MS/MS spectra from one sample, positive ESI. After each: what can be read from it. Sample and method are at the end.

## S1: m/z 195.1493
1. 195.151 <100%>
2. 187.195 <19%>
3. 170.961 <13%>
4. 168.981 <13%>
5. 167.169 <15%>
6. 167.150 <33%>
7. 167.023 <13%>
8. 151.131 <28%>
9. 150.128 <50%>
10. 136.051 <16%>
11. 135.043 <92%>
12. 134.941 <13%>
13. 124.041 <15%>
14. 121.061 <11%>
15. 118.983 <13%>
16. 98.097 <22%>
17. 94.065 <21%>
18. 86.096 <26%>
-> Ion formula C11H19N2O+; adduct and structure open. A better scan would help confirm this. It comes off at 1.9 min.

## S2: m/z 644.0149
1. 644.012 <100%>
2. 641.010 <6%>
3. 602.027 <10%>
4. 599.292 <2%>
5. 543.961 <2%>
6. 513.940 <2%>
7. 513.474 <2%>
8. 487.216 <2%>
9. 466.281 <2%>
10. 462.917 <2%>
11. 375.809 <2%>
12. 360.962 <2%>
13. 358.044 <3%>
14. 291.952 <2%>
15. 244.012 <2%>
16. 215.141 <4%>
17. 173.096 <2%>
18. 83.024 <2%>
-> Low-mass fragments fit 83.024 C3H3N2O+. It comes off at 2.4 min.

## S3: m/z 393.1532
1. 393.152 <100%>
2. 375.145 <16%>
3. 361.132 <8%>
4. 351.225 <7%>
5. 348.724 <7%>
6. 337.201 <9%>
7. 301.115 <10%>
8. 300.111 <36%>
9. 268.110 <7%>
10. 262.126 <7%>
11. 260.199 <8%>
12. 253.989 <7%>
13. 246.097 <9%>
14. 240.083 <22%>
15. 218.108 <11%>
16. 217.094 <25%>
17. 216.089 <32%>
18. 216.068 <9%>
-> Best ion formula, uncertain: C16H21N6O6+. It comes off at 2.3 min.
Annotated peaks: 216.068: C12H10NO3+; 217.094: C7H13N4O4+; 268.110: C15H14N3O2+; 300.111: C14H14N5O3+; 375.145: C16H19N6O5+; 393.152: C16H21N6O6+ precursor
Candidates for C16H20N6O6 [M+H]+, with the chance of each: 0.29 COC(=O)NC(C(=O)OC)C(O)Cc1c(C)nc2n(C)c3nc[nH]c3c(=O)n12; 0.71 not listed

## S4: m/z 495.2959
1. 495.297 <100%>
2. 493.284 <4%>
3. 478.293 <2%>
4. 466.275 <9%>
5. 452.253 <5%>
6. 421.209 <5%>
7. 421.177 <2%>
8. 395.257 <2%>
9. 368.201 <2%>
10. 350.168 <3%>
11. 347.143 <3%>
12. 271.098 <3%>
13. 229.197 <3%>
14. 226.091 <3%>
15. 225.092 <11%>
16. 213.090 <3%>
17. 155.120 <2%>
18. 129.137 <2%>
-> C28H39N4O4+; most likely C28H38N4O4 as [M+H]+. No structure assigned. A better scan would help confirm this. It comes off at 2.3 min.
Annotated peaks: 155.120: C8H15N2O+; 225.092: C15H13O2+; 229.197: C17H25+; 395.257: C26H35O3+; 452.253: C26H34N3O4+; 466.275: C27H36N3O4+; 495.297: C28H39N4O4+ precursor
Candidates for C28H38N4O4 [M+H]+, with the chance of each: 0.11 O=C1CC2NCCCNCCCCN(CCCN1)C(=O)CCc1ccc(O)c(c1)Oc1ccc2cc1 (in silico); 0.89 not listed

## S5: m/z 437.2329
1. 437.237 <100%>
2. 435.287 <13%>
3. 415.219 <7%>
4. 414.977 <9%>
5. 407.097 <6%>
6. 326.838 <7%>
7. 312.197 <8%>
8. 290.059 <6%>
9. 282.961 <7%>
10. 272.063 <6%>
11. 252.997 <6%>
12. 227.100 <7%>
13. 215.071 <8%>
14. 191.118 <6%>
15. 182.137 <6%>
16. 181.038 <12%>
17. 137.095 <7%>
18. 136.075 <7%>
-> Best ion formula, uncertain: C18H38NaO10+. Another ion of the same compound would help confirm this. It comes off at 2.4 min.

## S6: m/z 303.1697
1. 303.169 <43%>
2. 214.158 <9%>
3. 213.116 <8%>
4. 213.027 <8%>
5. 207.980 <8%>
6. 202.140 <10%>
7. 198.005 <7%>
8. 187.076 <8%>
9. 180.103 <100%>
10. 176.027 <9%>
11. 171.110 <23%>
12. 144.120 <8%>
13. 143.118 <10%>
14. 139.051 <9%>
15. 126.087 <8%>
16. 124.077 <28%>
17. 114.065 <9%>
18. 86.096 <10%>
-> C17H23N2O3+; most likely C17H22N2O3 as [M+H]+. No structure assigned. A better scan would help confirm this. It comes off at 2.6 min.
Annotated peaks: 86.096: C5H12N+; 124.077: C7H10NO+; 139.051: C6H7N2O2+; 143.118: C7H15N2O+; 180.103: C10H14NO2+; 187.076: C12H11O2+; 303.169: C17H23N2O3+ precursor

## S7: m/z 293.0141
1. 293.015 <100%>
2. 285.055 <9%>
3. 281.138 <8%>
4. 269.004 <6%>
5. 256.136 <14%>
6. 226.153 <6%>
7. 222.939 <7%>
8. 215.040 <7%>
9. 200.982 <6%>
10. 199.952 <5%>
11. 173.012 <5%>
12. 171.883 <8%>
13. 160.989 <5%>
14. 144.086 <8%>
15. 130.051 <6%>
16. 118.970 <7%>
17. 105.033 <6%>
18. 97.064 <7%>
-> Best ion formula, uncertain: C9H10N4NaO2S2+. A better scan would help confirm this. It comes off at 2.2 min.

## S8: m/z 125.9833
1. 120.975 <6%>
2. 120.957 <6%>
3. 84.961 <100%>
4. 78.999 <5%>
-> Likely inorganic or metal-containing ion. It comes off at 2.0 min.

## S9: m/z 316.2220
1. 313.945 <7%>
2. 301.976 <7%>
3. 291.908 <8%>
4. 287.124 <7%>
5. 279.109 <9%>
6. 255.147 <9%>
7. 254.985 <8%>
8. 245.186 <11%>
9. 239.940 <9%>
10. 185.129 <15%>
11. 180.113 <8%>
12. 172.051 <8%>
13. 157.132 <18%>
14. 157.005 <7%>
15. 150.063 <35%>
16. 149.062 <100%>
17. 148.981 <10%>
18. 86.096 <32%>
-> Ion formula C15H30N3O4+; adduct and structure open. A better scan would help confirm this. It comes off at 2.6 min.

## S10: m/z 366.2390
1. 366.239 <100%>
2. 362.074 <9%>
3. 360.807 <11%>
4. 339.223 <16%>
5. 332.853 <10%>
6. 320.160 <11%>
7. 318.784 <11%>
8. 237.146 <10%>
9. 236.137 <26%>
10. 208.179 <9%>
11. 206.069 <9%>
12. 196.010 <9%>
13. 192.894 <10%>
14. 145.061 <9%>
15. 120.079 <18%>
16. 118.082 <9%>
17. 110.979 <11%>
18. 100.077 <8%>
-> Ion formula C19H32N3O4+; adduct and structure open. A better scan would help confirm this. It comes off at 1.9 min.

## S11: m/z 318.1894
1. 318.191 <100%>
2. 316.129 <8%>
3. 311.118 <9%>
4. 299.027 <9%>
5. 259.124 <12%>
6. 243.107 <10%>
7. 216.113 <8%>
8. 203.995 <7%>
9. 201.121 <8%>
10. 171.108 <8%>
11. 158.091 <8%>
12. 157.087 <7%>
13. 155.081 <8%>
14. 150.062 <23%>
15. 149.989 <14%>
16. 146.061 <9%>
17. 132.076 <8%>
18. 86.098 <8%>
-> Ion formula C15H28NO6+; adduct and structure open. A better scan would help confirm this. It comes off at 2.1 min.

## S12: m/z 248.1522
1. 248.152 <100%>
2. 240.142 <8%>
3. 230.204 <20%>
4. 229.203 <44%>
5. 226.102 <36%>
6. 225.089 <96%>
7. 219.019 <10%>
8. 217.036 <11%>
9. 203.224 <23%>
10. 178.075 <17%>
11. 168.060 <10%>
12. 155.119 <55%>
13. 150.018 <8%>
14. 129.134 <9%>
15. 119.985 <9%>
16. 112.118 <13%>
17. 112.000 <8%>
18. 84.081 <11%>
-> Low-mass fragments fit 84.081 C5H10N+. It comes off at 2.3 min.

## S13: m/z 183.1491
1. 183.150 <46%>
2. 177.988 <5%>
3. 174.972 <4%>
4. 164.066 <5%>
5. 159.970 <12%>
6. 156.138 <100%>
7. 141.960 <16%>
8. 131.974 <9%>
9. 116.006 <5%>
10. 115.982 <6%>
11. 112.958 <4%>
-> C10H19N2O+; most likely C10H18N2O as [M+H]+. No structure assigned. A better scan would help confirm this. It comes off at 3.0 min.
Annotated peaks: 156.138: C9H18NO+; 183.150: C10H19N2O+ precursor

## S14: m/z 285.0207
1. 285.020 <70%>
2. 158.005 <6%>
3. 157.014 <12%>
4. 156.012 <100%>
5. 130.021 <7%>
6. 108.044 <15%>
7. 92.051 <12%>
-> Likely Sulfachloropyridazine, Nc1ccc(S(=O)(=O)Nc2ccc(Cl)nn2)cc1 (C10H9ClN4O2S, [M+H]+). It comes off at 2.6 min.
Annotated peaks: 92.051: C6H6N+ from *c1ccc(N)cc1; 108.044: C6H6NO+; 156.012: C6H6NO2S+ from *S(=O)(=O)c1ccc(N)cc1; 285.020: C10H10ClN4O2S+ precursor
Candidates for C10H9ClN4O2S [M+H]+, with the chance of each: 0.87 Sulfachloropyridazine, Nc1ccc(S(=O)(=O)Nc2ccc(Cl)nn2)cc1; 0.04 Sulfaclozine, Nc1ccc(S(=O)(=O)Nc2cncc(Cl)n2)cc1; 0.09 not listed

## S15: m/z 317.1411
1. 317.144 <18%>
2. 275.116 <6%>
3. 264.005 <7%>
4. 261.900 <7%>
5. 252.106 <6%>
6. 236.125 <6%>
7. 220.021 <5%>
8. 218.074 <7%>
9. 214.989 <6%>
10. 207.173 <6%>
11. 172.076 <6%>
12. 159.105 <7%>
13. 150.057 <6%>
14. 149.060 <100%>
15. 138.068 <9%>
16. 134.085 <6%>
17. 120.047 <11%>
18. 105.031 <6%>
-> Best ion formula, uncertain: C18H21O5+. A better scan would help confirm this. It comes off at 2.1 min.
Annotated peaks: 149.060: C9H9O2+

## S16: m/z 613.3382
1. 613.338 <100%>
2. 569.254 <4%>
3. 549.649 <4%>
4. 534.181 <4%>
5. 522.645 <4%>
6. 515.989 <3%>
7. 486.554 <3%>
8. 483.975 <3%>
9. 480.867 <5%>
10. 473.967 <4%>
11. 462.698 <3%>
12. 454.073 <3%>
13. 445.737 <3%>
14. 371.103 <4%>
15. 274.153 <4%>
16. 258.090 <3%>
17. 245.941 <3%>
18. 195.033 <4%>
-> Ion formula C26H54NaO14+; adduct and structure open. Another ion of the same compound would help confirm this. It comes off at 2.8 min.

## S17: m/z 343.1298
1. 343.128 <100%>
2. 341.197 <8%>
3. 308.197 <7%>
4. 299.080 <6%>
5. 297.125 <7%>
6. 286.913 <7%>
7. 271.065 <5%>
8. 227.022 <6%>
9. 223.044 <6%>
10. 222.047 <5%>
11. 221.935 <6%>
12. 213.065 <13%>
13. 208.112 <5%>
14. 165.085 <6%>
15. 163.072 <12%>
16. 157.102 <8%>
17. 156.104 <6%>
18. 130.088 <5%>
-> Best ion formula, uncertain: C18H19N2O5+. It comes off at 2.3 min.

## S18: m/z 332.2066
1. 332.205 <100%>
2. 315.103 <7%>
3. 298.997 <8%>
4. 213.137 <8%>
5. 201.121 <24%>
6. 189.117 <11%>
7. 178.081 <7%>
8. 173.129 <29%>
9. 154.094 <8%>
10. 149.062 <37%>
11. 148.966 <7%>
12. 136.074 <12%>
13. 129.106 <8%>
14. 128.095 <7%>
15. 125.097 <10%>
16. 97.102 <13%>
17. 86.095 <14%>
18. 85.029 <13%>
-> Ion formula C16H30NO6+; adduct and structure open. A better scan would help confirm this. It comes off at 2.5 min.

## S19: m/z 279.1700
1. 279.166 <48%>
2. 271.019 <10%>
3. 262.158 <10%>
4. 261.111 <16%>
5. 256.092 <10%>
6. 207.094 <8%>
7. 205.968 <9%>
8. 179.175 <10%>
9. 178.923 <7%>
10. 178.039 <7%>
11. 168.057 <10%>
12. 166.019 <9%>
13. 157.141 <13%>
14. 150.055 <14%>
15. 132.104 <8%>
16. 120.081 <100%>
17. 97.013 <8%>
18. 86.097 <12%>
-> C15H23N2O3+; most likely C15H22N2O3 as [M+H]+. No structure assigned. Likely class: Carboxylic acids and derivatives. It comes off at 2.5 min.
Annotated peaks: 86.097: C5H12N+; 120.081: C8H10N+; 132.104: C6H14NO2+; 150.055: C8H8NO2+

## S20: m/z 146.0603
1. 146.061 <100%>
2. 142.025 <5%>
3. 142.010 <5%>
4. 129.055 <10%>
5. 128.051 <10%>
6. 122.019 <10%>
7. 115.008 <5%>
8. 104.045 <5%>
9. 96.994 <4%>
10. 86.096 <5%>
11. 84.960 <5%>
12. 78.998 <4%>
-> Best ion formula, uncertain: C9H8NO+. Possibly formed in the source. It comes off at 2.2 min.

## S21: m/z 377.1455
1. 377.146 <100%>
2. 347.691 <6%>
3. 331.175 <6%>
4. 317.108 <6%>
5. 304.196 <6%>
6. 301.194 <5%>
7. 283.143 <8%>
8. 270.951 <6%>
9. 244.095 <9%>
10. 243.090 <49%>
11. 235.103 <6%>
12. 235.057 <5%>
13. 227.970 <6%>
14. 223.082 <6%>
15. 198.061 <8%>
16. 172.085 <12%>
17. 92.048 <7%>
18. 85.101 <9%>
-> Tentatively Riboflavin, Cc1cc2nc3c(=O)[nH]c(=O)nc-3n(CC(O)C(O)C(O)CO)c2cc1C (C17H20N4O6, [M+H]+). It comes off at 2.3 min.
Annotated peaks: 85.101: C6H13+; 92.048: C6H6N+; 223.082: C9H11N4O3+; 235.103: C7H15N4O5+; 377.146: C17H21N4O6+ precursor
Candidates for C17H20N4O6 [M+H]+, with the chance of each: 0.56 Riboflavin, Cc1cc2nc3c(=O)[nH]c(=O)nc-3n(CC(O)C(O)C(O)CO)c2cc1C; 0.14 Cc1ccc2c(nc3c(=O)[nH]c(=O)nc-3n2CC(O)C(O)C(O)CO)c1C; 0.30 not listed

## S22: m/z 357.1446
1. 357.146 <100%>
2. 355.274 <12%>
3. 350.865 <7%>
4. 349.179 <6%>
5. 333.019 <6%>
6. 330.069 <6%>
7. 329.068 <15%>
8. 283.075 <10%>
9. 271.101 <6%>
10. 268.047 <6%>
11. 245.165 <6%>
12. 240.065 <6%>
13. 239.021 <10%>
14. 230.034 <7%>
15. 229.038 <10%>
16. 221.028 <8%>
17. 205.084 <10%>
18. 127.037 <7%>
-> Best ion formula, uncertain: C19H21N2O5+. A better scan would help confirm this. It comes off at 2.7 min.

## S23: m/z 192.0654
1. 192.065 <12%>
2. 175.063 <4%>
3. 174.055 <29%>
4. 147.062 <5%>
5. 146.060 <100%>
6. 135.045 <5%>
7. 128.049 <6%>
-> Likely (2-oxo-2,3-dihydro-1H-indol-3-yl)acetic acid, O=C(O)CC1C(O)=Nc2ccccc21 (C10H9NO3, [M+H]+). It comes off at 2.2 min.
Annotated peaks: 128.049: C9H6N+; 135.045: C8H7O2+; 146.060: C9H8NO+; 174.055: C10H8NO2+; 192.065: C10H10NO3+ precursor
Candidates for C10H9NO3 [M+H]+, with the chance of each: 0.78 (2-oxo-2,3-dihydro-1H-indol-3-yl)acetic acid, O=C(O)CC1C(O)=Nc2ccccc21; 0.03 4-hydroxy-1,2-dihydroquinoline-2-carboxylic acid, O=C(O)C1C=C(O)c2ccccc2N1; 0.19 not listed

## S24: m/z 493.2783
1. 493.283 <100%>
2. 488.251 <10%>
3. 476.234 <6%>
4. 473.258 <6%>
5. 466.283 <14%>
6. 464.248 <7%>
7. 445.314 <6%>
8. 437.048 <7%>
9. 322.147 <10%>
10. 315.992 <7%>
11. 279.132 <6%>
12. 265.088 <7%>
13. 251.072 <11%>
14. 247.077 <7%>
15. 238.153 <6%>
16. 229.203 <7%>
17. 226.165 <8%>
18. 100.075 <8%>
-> Best ion formula, uncertain: C28H37N4O4+. A better scan would help confirm this. It comes off at 2.5 min.

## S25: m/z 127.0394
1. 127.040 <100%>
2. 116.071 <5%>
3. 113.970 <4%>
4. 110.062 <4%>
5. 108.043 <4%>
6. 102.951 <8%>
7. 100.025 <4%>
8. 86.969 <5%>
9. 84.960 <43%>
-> Best ion formula, uncertain: C6H7O3+. A better scan would help confirm this. It comes off at 1.8 min.

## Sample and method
Sample origin: Homo sapiens
Acquired on: impact
Study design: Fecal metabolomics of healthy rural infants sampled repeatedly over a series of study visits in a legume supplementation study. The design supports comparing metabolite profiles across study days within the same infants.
Sample metadata: material: feces; time: day 6; method: C18 reverse phase, ESI positive, Maxis Impact HD; clinical group: healthy; extract: ethanol-water (9:1)
Dataset: Malawi Legume Study
Keywords: Stool, metabolomics
MassIVE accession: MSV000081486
